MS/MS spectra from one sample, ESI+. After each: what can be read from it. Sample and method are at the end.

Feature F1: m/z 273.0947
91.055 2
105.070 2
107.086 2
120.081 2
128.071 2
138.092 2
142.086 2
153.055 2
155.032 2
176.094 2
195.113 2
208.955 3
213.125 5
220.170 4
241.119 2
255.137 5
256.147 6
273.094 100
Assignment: By mass alone: 142.086 C7H12NO2+, 128.071 C6H10NO2+, 120.081 C8H10N+, 107.086 C8H11+, 105.070 C8H9+, 91.055 C7H7+. Often a marker: 120.081 (phenylalanine immonium), 91.055 (benzyl or tropylium); isomers are possible. It comes off at 1.6 min.

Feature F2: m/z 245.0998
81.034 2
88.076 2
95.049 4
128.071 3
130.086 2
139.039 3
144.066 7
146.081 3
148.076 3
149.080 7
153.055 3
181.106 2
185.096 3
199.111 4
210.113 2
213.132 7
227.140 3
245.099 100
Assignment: By mass alone: 128.071 C6H10NO2+, 95.049 C6H7O+, 88.076 C4H10NO+, 81.034 C5H5O+. It comes off at 1.6 min.

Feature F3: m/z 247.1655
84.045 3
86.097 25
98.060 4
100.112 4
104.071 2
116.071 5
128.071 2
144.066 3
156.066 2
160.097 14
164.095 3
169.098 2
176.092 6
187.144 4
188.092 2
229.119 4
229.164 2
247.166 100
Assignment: C11H23N2O4+; most likely C11H22N2O4 as [M+H]+. No structure assigned. Confidence 0.88. It comes off at 1.9 min.
Fragment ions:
84.045 = C4H6NO+
86.097 = C5H12N+
98.060 = C5H8NO+
100.112 = C6H14N+
104.071 = C4H10NO2+
116.071 = C5H10NO2+
128.071 = C6H10NO2+
144.066 = C6H10NO3+
160.097 = C7H14NO3+
164.095 = C9H12N2O+•
169.098 = C8H13N2O2+
176.092 = C7H14NO4+
187.144 = C9H19N2O2+
188.092 = C8H14NO4+
247.166 = precursor

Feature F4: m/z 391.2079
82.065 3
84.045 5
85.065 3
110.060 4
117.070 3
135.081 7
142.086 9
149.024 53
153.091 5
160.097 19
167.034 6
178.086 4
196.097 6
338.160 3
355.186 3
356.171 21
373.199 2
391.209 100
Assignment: Tentative composition C17H31N2O8+. Confidence 0.87. It comes off at 1.9 min.
Fragment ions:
82.065 = C5H8N+
84.045 = C4H6NO+
85.065 = C5H9O+
110.060 = C6H8NO+
117.070 = C9H9+
135.081 = C9H11O+
142.086 = C7H12NO2+
149.024 = C8H5O3+
153.091 = C9H13O2+
160.097 = C7H14NO3+
167.034 = C8H7O4+
178.086 = C10H12NO2+
196.097 = C10H14NO3+
338.160 = C17H24NO6+
355.186 = C17H27N2O6+
356.171 = C17H26NO7+
391.209 = precursor

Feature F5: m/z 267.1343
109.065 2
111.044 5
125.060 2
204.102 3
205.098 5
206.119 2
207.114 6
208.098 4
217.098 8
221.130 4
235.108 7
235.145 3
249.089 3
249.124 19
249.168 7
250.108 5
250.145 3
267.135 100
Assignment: C13H19N2O4+; most likely C13H18N2O4 as [M+H]+. No structure assigned. Confidence 0.73. It comes off at 2.0 min.
Fragment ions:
109.065 = C7H9O+
111.044 = C6H7O2+
125.060 = C7H9O2+
204.102 = C12H14NO2+
205.098 = C11H13N2O2+
206.119 = C12H16NO2+
207.114 = C11H15N2O2+
208.098 = C11H14NO3+
217.098 = C12H13N2O2+
221.130 = C12H17N2O2+
235.108 = C12H15N2O3+
249.124 = C13H17N2O3+
250.108 = C13H16NO4+
267.135 = precursor

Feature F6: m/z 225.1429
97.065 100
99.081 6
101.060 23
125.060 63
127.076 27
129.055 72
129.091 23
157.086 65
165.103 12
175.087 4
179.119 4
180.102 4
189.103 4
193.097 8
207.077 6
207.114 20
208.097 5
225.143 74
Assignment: No confident match or formula. It comes off at 2.0 min.

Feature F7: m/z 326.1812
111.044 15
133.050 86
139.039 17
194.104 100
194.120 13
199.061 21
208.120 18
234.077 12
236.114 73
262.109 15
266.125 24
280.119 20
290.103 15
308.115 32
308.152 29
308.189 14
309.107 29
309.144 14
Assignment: By mass alone: 133.050 C5H9O4+, 111.044 C6H7O2+. It comes off at 2.1 min.

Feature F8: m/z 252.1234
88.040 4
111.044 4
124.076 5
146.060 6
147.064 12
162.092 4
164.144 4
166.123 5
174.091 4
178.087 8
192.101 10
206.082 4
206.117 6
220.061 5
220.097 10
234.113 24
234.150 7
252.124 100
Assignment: C13H18NO4+; most likely C13H17NO4 as [M+H]+. No structure assigned. Confidence 0.83. It comes off at 2.2 min.
Fragment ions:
88.040 = C3H6NO2+
111.044 = C6H7O2+
124.076 = C7H10NO+
146.060 = C9H8NO+
162.092 = C10H12NO+
164.144 = C11H18N+
166.123 = C10H16NO+
174.091 = C11H12NO+
178.087 = C10H12NO2+
192.101 = C11H14NO2+
206.082 = C11H12NO3+
206.117 = C12H16NO2+
220.097 = C12H14NO3+
234.113 = C13H16NO3+
252.124 = precursor

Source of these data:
Source given for the study: environmental samples
Mass spectrometer: Q Exactive
Method: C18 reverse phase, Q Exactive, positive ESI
Setting: Station M
Extract: solid phase extraction (PPL), methanol
Material: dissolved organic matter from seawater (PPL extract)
Title: Lab ETNP 2017 and 2018
